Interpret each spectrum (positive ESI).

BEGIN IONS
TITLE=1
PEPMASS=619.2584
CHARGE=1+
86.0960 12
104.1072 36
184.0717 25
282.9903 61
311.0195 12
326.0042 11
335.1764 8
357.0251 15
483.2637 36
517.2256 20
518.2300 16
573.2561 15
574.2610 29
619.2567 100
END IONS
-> Low-mass fragments fit 104.1072 C5H14NO+, 86.0960 C5H12N+.

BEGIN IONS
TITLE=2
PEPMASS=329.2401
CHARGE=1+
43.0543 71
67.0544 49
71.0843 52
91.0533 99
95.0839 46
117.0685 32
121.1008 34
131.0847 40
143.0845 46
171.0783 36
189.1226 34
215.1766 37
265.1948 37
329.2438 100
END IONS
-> Low-mass fragments fit 121.1008 C9H13+, 67.0544 C5H7+, 43.0543 C3H7+.

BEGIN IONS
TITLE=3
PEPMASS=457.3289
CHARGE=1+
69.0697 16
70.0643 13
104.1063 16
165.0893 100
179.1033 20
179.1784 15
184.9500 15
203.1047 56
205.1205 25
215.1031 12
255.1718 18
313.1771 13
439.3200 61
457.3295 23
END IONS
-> Low-mass fragments fit 69.0697 C5H9+.

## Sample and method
Organism: Homo sapiens
Instrument: 6545 Q-TOF LC/MS
Data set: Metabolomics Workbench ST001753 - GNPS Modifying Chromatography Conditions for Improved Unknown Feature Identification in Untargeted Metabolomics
